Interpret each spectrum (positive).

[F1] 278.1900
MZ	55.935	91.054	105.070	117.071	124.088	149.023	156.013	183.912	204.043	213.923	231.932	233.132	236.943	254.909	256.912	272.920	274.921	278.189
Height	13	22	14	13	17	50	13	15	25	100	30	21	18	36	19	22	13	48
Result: Precursor loses C2H7N to 233.132. The ion is C20H24N+. Some main peaks are unassigned, so the spectrum may be mixed. Observed at 4 s.

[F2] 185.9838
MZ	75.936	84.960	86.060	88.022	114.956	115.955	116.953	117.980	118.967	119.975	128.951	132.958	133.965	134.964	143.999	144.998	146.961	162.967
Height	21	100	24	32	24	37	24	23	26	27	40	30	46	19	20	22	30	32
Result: Likely inorganic or metal-containing ion. Observed at 15 s.

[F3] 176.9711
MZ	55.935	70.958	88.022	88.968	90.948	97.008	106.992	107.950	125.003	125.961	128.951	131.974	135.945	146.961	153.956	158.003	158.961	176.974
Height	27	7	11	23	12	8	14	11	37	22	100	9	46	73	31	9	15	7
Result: Likely inorganic or metal-containing ion. Observed at 8 s.

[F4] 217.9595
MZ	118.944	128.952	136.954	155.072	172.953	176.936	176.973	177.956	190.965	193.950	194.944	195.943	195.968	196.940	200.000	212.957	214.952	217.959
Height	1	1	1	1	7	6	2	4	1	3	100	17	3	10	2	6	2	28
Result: Likely inorganic or metal-containing ion. Observed at 6 s.

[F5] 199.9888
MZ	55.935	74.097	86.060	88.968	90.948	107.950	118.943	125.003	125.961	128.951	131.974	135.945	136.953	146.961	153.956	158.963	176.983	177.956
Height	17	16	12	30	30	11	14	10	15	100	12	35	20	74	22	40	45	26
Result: Likely inorganic or metal-containing ion. Observed at 8 s.

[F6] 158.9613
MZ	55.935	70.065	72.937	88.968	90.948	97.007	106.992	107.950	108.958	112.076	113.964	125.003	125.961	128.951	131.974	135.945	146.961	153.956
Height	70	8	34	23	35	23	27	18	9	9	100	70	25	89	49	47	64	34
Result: Likely inorganic or metal-containing ion. Observed at 5 s.

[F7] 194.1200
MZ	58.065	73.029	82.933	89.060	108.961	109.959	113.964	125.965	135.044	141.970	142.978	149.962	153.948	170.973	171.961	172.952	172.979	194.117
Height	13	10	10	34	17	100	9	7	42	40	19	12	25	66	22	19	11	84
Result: C11H16NO2+; most likely C11H15NO2 as [M+H]+. No structure assigned. Some main peaks are unassigned, so the spectrum may be mixed. Observed at 4 s.

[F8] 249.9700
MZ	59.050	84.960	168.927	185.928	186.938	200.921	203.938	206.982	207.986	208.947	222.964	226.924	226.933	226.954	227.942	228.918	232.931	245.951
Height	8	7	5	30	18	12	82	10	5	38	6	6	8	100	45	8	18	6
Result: Likely inorganic or metal-containing ion. Observed at 8 s.

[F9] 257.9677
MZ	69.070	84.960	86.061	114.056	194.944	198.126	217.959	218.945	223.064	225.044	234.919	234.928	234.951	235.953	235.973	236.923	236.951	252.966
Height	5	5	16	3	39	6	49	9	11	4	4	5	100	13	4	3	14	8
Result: Likely inorganic or metal-containing ion. Observed at 7 s.

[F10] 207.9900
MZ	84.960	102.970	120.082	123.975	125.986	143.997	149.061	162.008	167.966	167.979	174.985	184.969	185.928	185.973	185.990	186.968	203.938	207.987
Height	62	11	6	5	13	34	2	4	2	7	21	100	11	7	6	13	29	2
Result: Likely inorganic or metal-containing ion. Observed at 7 s.

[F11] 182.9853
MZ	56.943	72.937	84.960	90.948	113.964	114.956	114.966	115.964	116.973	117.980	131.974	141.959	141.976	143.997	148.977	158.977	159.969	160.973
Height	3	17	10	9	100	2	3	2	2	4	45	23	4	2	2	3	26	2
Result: Likely inorganic or metal-containing ion. Observed at 6 s.

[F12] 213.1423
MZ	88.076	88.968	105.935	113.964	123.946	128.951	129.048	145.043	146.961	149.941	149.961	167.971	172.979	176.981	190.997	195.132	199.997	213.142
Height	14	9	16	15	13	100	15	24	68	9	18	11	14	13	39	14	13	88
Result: Precursor loses H2O to 195.132. No formula scored well. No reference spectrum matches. Observed at 16 s.

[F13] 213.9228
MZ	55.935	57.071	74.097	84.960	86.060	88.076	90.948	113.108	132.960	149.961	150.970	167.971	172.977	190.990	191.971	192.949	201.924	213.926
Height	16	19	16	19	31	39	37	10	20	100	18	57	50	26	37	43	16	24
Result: Likely inorganic or metal-containing ion. Observed at 7 s.

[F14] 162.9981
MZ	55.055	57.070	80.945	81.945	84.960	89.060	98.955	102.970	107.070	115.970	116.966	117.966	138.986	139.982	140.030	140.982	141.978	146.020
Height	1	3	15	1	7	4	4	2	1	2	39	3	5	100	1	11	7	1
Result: Likely inorganic or metal-containing ion. Observed at 7 s.

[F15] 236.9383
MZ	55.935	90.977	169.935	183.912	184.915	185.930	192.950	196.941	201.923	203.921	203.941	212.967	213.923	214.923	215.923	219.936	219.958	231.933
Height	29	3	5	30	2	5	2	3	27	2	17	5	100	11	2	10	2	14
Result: Likely inorganic or metal-containing ion. Observed at 6 s.

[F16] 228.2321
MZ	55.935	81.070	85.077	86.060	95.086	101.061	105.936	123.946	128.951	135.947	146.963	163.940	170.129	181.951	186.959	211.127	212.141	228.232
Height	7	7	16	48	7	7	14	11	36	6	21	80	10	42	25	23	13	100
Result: No formula scored well. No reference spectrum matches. Observed at 12 s.

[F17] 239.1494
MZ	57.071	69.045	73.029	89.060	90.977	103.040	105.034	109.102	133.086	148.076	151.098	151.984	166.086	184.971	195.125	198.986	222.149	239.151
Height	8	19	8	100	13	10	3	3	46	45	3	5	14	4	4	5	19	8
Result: [M+H]+ of C10H22O6; best candidate, uncertain: pentaethylene glycol, OCCOCCOCCOCCOCCO. Observed at 15 s.

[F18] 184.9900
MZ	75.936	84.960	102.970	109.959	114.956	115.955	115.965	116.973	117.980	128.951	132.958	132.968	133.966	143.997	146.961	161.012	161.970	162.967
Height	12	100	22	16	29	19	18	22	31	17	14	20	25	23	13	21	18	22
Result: Precursor loses C2H5NO2 to 109.959. No formula scored well. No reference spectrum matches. Observed at 17 s.

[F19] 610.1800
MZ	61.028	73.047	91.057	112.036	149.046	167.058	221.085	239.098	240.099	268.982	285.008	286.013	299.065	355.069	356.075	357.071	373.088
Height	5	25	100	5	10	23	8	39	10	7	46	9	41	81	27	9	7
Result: Likely siloxane background ion. Observed at 4 s.

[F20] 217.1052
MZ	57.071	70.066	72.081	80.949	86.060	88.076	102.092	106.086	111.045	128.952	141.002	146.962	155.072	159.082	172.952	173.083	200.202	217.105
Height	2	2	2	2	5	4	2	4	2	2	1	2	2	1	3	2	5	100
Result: No formula scored well. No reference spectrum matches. Observed at 15 s.

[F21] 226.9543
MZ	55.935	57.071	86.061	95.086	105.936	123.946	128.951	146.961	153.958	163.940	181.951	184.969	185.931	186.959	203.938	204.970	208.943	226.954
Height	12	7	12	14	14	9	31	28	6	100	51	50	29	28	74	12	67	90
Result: Likely inorganic or metal-containing ion. Observed at 6 s.

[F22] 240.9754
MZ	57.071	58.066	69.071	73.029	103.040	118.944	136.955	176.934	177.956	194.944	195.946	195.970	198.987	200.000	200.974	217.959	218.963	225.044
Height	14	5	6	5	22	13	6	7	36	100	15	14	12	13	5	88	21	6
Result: Likely inorganic or metal-containing ion. Observed at 8 s.

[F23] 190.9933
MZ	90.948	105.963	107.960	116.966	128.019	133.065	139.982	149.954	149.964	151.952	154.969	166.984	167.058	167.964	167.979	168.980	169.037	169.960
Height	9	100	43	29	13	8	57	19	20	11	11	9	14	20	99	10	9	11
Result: Likely inorganic or metal-containing ion. Observed at 13 s.

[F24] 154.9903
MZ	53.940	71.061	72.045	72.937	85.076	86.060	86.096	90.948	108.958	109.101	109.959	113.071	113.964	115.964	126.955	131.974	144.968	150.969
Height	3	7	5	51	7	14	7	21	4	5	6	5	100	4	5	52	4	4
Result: Likely inorganic or metal-containing ion. Observed at 8 s.

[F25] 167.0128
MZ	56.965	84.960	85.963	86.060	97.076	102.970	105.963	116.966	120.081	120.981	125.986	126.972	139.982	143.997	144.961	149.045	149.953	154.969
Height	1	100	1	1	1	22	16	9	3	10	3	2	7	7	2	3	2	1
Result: Likely inorganic or metal-containing ion. Observed at 7 s.

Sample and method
Instrument: Q Exactive
Preparation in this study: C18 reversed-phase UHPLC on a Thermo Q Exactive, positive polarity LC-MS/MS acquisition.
This injection: method: C18 RP-UHPLC, positive mode, Q Exactive; run type: pooled QC
Data set: ONR HumanStudy
